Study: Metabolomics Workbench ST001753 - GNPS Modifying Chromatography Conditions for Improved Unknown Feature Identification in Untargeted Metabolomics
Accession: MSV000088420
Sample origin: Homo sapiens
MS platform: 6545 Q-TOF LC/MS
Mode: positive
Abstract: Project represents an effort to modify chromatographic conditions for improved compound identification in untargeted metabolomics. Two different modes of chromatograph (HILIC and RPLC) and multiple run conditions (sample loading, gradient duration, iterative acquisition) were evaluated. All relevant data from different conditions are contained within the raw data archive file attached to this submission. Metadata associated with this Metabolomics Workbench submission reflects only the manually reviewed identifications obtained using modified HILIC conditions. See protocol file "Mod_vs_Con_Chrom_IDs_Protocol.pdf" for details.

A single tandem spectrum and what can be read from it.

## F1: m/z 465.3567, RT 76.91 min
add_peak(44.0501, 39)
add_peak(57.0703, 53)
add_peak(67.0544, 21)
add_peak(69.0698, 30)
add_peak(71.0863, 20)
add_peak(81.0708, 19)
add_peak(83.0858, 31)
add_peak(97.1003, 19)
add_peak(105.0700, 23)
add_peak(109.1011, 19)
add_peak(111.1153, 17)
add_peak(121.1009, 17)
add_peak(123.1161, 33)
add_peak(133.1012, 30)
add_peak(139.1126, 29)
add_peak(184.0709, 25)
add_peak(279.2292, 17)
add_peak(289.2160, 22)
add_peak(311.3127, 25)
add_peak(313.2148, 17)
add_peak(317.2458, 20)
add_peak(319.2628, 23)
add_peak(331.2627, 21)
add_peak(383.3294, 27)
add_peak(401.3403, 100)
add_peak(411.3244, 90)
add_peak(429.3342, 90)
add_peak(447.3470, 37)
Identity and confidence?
Ion C28H49O5+, likely [M+H]+ of C28H48O5; structure open. Confidence 0.82.
Annotated peaks: 447.3470 C28H47O4+; 429.3342 C28H45O3+; 411.3244 C28H43O2+; 401.3403 C27H45O2+; 383.3294 C27H43O+; 331.2627 C22H35O2+; 319.2628 C21H35O2+; 317.2458 C21H33O2+; 289.2160 C19H29O2+; 279.2292 C18H31O2+; 139.1126 C9H15O+; 133.1012 C10H13+; 123.1161 C9H15+; 121.1009 C9H13+; 111.1153 C8H15+; 109.1011 C8H13+; 105.0700 C8H9+; 97.1003 C7H13+; 83.0858 C6H11+; 81.0708 C6H9+; 71.0863 C5H11+; 69.0698 C5H9+; 67.0544 C5H7+; 57.0703 C4H9+
Structure candidates for C28H48O5 [M+H]+, most likely first: 0.06 CC(C)CCCCCCCC1C2OC2=CC(CCCCCCCC(C)C)(C(=O)O)C1C(=O)O; 0.04 Pestalpolyol I, CCC(C)CC(C=C(C)C(O)C(C)C=C(C)C(O)C(C)C=CC(O)C(C)C=C(C)C=O)CO; 0.04 CC(C)(CO)CCCC1CCCC(CCC2CCCC(CCCC(C)(C)C(=O)O)C2=O)C1=O; 0.86 other
